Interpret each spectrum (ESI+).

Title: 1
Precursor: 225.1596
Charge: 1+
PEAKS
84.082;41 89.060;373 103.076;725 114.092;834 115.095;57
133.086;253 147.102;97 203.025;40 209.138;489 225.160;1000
Main product ions: 114.092 C6H12NO+, 103.076 C5H11O2+. Best ion formula, uncertain: C12H21N2O2+. RT = 75 s

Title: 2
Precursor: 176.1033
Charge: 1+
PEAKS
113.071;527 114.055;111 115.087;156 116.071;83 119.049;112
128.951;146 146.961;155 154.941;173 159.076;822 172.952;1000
Neutral losses: NH3 to 159.076. Assigned ions: 159.076 C6H11N2O3+, 115.087 C5H11N2O+, 114.055 C5H8NO2+, 113.071 C5H9N2O+. Ion formula C6H14N3O3+; adduct and structure open. Likely class: Carboxylic acids and derivatives. RT = 77 s

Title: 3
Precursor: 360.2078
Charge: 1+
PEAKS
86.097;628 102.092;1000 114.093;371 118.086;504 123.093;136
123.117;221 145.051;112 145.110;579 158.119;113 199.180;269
Small ions: 123.117 C9H15+, 118.086 C5H12NO2+, 102.092 C5H12NO+, 86.097 C5H12N+. Often a marker: 86.097 (leucine or isoleucine immonium); isomers are possible. RT = 78 s

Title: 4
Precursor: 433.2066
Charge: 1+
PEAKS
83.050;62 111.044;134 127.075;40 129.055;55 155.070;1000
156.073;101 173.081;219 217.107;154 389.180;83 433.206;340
Main product ions: 389.180 C18H29O9+, 217.107 C10H17O5+, 173.081 C8H13O4+, 111.044 C6H7O2+. [M+H]+ of C20H32O10; best candidate, uncertain: 1,4,7,14,17,20-hexaoxacyclohexacosane-8,13,21,26-tetrone, O=C1CCCCC(=O)OCCOCCOC(=O)CCCCC(=O)OCCOCCO1. RT = 78 s.
Candidates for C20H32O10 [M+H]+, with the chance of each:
- 1,4,7,14,17,20-hexaoxacyclohexacosane-8,13,21,26-tetrone, O=C1CCCCC(=O)OCCOCCOC(=O)CCCCC(=O)OCCOCCO1, p=0.67
- not listed, p=0.33

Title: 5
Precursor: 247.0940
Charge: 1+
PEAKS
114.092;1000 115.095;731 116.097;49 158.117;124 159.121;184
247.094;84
Best ion formula, uncertain: C9H20KO5+. This ion alone may not settle the call. Some main peaks are unassigned, so the spectrum may be mixed. RT = 78 s

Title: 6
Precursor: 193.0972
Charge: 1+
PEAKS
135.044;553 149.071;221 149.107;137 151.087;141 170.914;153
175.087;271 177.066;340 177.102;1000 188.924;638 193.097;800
Neutral losses: H2O to 175.087, C2H2O to 151.087, CO2 to 149.107. Ion formula C10H13N2O2+; adduct and structure open. RT = 78 s

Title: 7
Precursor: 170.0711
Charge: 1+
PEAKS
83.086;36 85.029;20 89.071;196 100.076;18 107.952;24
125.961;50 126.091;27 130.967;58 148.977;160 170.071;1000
Small ions: 100.076 C5H10NO+, 89.071 C3H9N2O+. RT = 80 s

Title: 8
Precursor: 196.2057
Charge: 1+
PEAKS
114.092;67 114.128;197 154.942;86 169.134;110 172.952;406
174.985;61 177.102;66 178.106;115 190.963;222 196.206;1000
Best ion formula, uncertain: C13H26N+. RT = 81 s

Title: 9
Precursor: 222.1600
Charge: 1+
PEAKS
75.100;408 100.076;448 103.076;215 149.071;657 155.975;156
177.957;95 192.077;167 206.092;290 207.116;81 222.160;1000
C12H20N3O+; most likely C12H19N3O as [M+H]+. No structure assigned. RT = 81 s

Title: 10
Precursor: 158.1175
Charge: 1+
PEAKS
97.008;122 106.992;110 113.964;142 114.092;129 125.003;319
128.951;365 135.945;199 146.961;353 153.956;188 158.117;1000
Best ion formula, uncertain: C8H16NO2+. The call may need more than this one scan. Some main peaks are unassigned, so the spectrum may be mixed. RT = 82 s

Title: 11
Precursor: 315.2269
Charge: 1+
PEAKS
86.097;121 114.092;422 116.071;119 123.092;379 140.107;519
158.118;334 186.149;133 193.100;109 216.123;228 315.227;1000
The ion at 158.118 would be the monomer if this is a proton-bound dimer. Small ions: 158.118 C8H16NO2+, 140.107 C8H14NO+, 123.092 C7H11N2+, 116.071 C5H10NO2+, 114.092 C6H12NO+, 86.097 C5H12N+. Often a marker: 86.097 (leucine or isoleucine immonium); isomers are possible. Formula candidates: C16H31N2O4+ (score 0.17, explains 68%). RT = 83 s

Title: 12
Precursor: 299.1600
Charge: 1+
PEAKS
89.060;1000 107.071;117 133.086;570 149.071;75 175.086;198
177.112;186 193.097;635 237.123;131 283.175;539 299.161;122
Best ion formula, uncertain: C14H23N2O5+. A better scan would help confirm this. RT = 83 s

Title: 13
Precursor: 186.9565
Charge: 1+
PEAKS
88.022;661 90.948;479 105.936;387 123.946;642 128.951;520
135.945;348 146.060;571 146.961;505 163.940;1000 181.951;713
Reads as inorganic or metal-containing ion. RT = 84 s

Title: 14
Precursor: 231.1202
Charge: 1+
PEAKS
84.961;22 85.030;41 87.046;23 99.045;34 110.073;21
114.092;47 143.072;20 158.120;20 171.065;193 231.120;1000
Ion formula C9H20NaO5+; adduct and structure open. This ion alone may not settle the call. RT = 85 s

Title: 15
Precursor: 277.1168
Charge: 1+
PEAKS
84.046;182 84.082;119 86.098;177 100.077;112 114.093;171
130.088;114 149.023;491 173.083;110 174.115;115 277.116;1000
Best ion formula, uncertain: C12H18N2NaO4+. This ion alone may not settle the call. RT = 86 s

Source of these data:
Species: Homo sapiens
Mass spectrometer: Q Exactive
Study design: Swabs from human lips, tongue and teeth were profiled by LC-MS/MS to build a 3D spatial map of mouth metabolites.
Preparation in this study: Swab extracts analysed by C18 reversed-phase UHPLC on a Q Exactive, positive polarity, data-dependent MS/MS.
Method: C18 RP-UHPLC, Q Exactive, positive mode
Material: mouth swab
Data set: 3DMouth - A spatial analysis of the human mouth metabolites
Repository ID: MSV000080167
